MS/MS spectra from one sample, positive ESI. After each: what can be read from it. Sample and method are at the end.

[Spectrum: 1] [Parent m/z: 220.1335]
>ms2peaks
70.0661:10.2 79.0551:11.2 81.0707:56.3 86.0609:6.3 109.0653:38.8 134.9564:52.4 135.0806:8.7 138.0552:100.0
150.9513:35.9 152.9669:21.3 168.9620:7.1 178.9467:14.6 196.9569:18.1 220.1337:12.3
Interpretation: Ion formula probably C13H18NO2+. The call may need more than this one scan. Confidence 0.77. It comes off at 2.9 min.
Assigned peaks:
- 220.1337 C13H18NO2+ precursor
- 138.0552 C7H8NO2+
- 135.0806 C9H11O+
- 109.0653 C7H9O+
- 86.0609 C4H8NO+
- 81.0707 C6H9+
- 79.0551 C6H7+
- 70.0661 C4H8N+

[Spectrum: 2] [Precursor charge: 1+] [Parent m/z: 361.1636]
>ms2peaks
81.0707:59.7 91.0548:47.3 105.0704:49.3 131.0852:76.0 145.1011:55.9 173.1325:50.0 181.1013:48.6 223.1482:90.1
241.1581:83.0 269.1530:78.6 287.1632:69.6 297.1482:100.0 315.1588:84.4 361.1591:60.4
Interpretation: C20H25O6+; most likely C20H24O6 as [M+H]+. No structure assigned. Confidence 0.82. It comes off at 2.8 min.
Assigned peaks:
- 315.1588 C19H23O4+
- 297.1482 C19H21O3+
- 269.1530 C18H21O2+
- 241.1581 C17H21O+
- 223.1482 C17H19+
- 181.1013 C14H13+
- 173.1325 C13H17+
- 145.1011 C11H13+
- 131.0852 C10H11+
- 105.0704 C8H9+
- 91.0548 C7H7+
- 81.0707 C6H9+

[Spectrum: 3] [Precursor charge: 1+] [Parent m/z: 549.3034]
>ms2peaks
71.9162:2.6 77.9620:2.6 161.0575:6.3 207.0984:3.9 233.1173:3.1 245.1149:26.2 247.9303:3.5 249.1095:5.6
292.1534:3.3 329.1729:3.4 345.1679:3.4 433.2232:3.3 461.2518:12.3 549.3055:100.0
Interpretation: Ion formula probably C28H46NaO9+. Confidence 0.55. It comes off at 3.1 min.
Possible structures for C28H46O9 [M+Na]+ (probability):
- simplexin H, CCCC(=O)OC1(C)CCC(OC(C)=O)C(C)(O)CC2OC1C1C(C(C)C)C(O)CC(C)(OC(C)=O)C21 0.13
- something else 0.87
Assigned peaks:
- 549.3055 C28H46NaO9+ precursor
- 461.2518 C24H38NaO7+
- 433.2232 C22H34NaO7+
- 345.1679 C18H26NaO5+
- 329.1729 C18H26NaO4+
- 249.1095 C12H18NaO4+
- 245.1149 C13H18NaO3+
- 161.0575 C8H10NaO2+

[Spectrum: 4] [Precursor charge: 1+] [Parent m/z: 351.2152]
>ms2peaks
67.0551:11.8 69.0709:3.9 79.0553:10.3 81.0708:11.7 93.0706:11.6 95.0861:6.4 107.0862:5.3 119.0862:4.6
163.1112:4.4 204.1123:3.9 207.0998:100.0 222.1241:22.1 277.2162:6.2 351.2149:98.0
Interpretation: C18H32NaO5+; most likely C18H32O5 as [M+Na]+. No structure assigned. Confidence 0.90. It comes off at 3.7 min.
Assigned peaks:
- 351.2149 C18H32NaO5+ precursor
- 277.2162 C16H30NaO2+
- 207.0998 C10H16NaO3+
- 163.1112 C9H16NaO+
- 119.0862 C9H11+
- 107.0862 C8H11+
- 95.0861 C7H11+
- 93.0706 C7H9+
- 81.0708 C6H9+
- 79.0553 C6H7+
- 67.0551 C5H7+

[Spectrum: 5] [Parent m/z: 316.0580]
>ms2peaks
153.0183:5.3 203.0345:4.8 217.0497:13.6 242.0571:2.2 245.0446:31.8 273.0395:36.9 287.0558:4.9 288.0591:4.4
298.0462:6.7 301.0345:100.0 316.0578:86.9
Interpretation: Tentative formulas, best first: C14H10N3O6+ (90% of fragment height). It comes off at 2.3 min.

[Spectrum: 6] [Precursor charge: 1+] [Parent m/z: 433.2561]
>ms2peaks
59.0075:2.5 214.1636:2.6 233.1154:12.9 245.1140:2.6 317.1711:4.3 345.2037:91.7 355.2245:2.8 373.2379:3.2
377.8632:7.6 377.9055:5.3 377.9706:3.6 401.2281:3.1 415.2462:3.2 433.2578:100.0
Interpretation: Ion formula probably C23H38NaO6+. Confidence 0.88. It comes off at 2.7 min.
Assigned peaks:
- 433.2578 C23H38NaO6+ precursor
- 345.2037 C19H30NaO4+
- 233.1154 C12H18NaO3+

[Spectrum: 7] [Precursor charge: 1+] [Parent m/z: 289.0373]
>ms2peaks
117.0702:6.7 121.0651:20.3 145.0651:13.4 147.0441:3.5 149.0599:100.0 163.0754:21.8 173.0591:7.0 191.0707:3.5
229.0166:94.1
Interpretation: Neutral losses: C2H4O2 to 229.0166. Tentative formulas, best first: C11H13O7S+ (94% of fragment height); C10H10N4NaO3S+ (100% of fragment height). Top candidate: [M+H]+ of C11H12O7S. If C11H13O7S+: peaks explained: 229.0166 C9H9O5S+, 163.0754 C10H11O2+, 149.0599 C9H9O2+, 145.0651 C10H9O+, 121.0651 C8H9O+, 117.0702 C9H9+. It comes off at 1.6 min.

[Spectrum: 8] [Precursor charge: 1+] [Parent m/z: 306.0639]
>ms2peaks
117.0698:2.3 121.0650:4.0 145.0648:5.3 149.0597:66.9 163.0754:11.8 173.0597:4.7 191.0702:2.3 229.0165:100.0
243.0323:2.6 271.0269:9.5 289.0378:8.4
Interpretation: Tentative formulas, best first: C11H16NO7S+ (91% of fragment height); C14H13ClN3O3+ (100% of fragment height). If C11H16NO7S+: fragment formulas: 289.0378 C11H13O7S+, 271.0269 C11H11O6S+, 229.0165 C9H9O5S+, 163.0754 C10H11O2+, 149.0597 C9H9O2+, 145.0648 C10H9O+, 121.0650 C8H9O+. It comes off at 1.6 min.

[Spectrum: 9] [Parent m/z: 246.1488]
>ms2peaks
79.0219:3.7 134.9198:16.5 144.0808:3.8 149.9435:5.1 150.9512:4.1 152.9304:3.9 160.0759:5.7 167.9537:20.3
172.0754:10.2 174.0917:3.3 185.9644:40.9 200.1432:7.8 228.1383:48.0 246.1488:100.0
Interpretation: The ion is C15H20NO2+. It comes off at 1.5 min.

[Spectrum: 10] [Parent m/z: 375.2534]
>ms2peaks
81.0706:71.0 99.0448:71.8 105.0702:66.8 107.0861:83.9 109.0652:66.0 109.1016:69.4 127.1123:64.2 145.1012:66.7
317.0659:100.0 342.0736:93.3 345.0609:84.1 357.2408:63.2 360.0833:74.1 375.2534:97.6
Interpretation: Ion formula probably C23H35O4+. Confidence 0.84. It comes off at 3.3 min.
Assigned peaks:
- 375.2534 C23H35O4+ precursor
- 145.1012 C11H13+
- 127.1123 C8H15O+
- 109.1016 C8H13+
- 109.0652 C7H9O+
- 107.0861 C8H11+
- 105.0702 C8H9+
- 99.0448 C5H7O2+
- 81.0706 C6H9+

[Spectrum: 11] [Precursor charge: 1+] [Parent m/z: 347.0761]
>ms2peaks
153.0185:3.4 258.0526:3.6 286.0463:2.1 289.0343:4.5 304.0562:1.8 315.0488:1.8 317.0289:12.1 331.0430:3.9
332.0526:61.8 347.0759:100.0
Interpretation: Tentatively Myricetin 3,4'-dimethyl ether, COc1c(O)cc(-c2oc3cc(O)cc(O)c3c(=O)c2OC)cc1O or a related isomer (C17H14O8, [M+H]+). Class: Flavonoids. Confidence 0.50. It comes off at 2.4 min.
Assigned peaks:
- 347.0759 C17H15O8+ precursor
- 332.0526 C16H12O8+•
- 317.0289 C15H9O8+
- 289.0343 C14H9O7+
- 153.0185 C7H5O4+

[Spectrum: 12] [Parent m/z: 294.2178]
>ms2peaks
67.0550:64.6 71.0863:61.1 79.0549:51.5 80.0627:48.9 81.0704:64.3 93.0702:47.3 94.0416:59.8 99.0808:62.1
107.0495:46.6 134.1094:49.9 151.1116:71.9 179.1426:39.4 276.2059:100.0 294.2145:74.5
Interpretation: Low-mass fragments fit 93.0702 C7H9+, 81.0704 C6H9+, 79.0549 C6H7+, 71.0863 C5H11+, 67.0550 C5H7+. It comes off at 3.8 min.

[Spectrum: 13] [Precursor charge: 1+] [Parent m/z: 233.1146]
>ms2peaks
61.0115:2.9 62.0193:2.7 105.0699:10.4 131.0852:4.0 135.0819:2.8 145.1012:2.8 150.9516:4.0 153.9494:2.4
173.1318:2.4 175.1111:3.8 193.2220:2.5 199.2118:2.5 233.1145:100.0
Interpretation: Ion formula probably C12H18NaO3+. Confidence 0.74. It comes off at 2.1 min.
Assigned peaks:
- 233.1145 C12H18NaO3+ precursor
- 175.1111 C10H16NaO+
- 145.1012 C11H13+
- 135.0819 C9H11O+
- 131.0852 C10H11+
- 105.0699 C8H9+

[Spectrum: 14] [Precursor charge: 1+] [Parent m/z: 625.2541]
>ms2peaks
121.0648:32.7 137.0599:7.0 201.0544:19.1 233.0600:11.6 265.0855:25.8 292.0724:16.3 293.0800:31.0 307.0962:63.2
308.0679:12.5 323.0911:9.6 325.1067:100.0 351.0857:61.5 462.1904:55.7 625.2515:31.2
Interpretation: [M+H]+ of C36H36N2O8; probably Grossamide or its isomer, COc1cc(C2Oc3c(OC)cc(C=CC(=O)NCCc4ccc(O)cc4)cc3C2C(=O)NCCc2ccc(O)cc2)ccc1O or a near isomer. Class: 2-arylbenzofuran flavonoids. Confidence 0.85. It comes off at 2.9 min.
Possible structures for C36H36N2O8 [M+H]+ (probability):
- Grossamide or its isomer, COc1cc(C2Oc3c(OC)cc(C=CC(=O)NCCc4ccc(O)cc4)cc3C2C(=O)NCCc2ccc(O)cc2)ccc1O 0.36
- COc1cc(C=C(C(=O)NCCc2ccc(O)cc2)C(=Cc2ccc(O)c(OC)c2)C(=O)NCCc2ccc(O)cc2)ccc1O 0.05
- COc1cc(O)cc(C2Oc3c(OC)cc(C=CC(=O)NCCc4ccc(O)cc4)cc3C2C(=O)NCCc2ccc(O)cc2)c1 0.03
- something else 0.56
Assigned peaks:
- 625.2515 C36H37N2O8+ precursor
- 308.0679 C18H12O5+•
- 265.0855 C17H13O3+
- 233.0600 C16H9O2+
- 201.0544 C12H9O3+
- 137.0599 C8H9O2+
- 121.0648 C8H9O+

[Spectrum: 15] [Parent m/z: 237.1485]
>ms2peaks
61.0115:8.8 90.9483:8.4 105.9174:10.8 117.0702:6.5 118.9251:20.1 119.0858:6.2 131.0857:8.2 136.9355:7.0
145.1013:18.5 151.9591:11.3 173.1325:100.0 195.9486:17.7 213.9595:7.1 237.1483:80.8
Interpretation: C14H21O3+; most likely C14H20O3 as [M+H]+. No structure assigned. Confidence 0.72. It comes off at 3.1 min.
Assigned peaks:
- 237.1483 C14H21O3+ precursor
- 173.1325 C13H17+
- 145.1013 C11H13+
- 131.0857 C10H11+
- 119.0858 C9H11+
- 117.0702 C9H9+

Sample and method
Organism or sample type: Plumbago aphylla
Acquired on: Q Exactive
Run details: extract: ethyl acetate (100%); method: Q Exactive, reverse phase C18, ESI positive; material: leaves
Project: sdiv ecometabolomics toydataset
